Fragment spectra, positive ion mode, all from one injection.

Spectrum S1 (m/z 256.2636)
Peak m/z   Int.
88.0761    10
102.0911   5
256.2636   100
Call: Peaks explained: 102.0911 C5H12NO+, 88.0761 C4H10NO+. Likely formula C16H33NO ([M+H]+, ion C16H34NO+). Likely class: Fatty Acyls. Confidence 0.95. It comes off at 465 s.
Structure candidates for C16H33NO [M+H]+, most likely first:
  Palmitamide, CCCCCCCCCCCCCCCC(N)=O: 46%
  not listed: 54%

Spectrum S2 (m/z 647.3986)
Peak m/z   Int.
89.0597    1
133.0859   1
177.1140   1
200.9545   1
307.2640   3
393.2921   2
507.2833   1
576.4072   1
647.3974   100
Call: Fragments with one fitting formula: 133.0859 C6H13O3+, 89.0597 C4H9O2+. Possible markers: 133.0859 (polyethylene glycol unit), 89.0597 (polyethylene glycol unit). No formula scored well. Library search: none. It comes off at 469 s.

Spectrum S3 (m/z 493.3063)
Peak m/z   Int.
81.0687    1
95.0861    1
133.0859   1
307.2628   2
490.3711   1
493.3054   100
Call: Tentative composition C30H41N2O4+. A better scan would help confirm this. Confidence 0.70. It comes off at 475 s.

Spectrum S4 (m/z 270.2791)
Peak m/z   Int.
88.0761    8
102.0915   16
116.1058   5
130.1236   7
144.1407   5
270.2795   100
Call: Likely formula C17H35NO ([M+H]+, ion C17H36NO+). A better scan would help confirm this. Confidence 0.83. It comes off at 486 s.
Structure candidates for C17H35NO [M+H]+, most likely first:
  Capsi-amide, CC(=O)NCCCCCCCCCCCCC(C)C: 25%
  N-dodecylpentanamide, CCCCCCCCCCCCNC(=O)CCCC: 13%
  N-Methyl hexadecanamide, CCCCCCCCCCCCCCCC(=O)NC: 4%
  not listed: 58%

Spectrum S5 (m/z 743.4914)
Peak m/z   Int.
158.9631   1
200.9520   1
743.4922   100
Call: [M+Na]+ of C38H72O12; a weak lead is CCCCCC=CCC=CCCCCCCCC(=O)OCCOCCOCCOCCOCCOCCOCCOCCOCCOCCO or something close to it. This ion alone may not settle the call. Confidence 0.51. It comes off at 487 s.

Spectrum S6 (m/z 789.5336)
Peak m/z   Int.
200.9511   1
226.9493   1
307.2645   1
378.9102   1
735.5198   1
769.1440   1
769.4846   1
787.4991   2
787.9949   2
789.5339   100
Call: Tentative composition C40H78NaO13+. This ion alone may not settle the call. It comes off at 502 s.

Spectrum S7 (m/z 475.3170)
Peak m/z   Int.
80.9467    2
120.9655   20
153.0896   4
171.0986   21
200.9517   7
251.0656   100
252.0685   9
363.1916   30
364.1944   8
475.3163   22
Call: Likely formula C23H49O6P ([M+Na]+, ion C23H49NaO6P+). Likely class: Organic phosphoric acids and derivatives. Confidence 0.79. It comes off at 510 s.

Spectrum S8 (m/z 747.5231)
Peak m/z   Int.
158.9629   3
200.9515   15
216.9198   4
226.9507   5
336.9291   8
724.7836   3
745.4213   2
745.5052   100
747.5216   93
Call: Tentative composition C38H76NaO12+. A better scan would help confirm this. It comes off at 532 s.

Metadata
Source given for the study: Marine Sediment
Mass spectrometer: impact
Method: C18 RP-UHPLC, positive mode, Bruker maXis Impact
Material: marine reef sediment
Extract: 50% methanol
Title: SEED Sediment Samples Dec 2018
Repository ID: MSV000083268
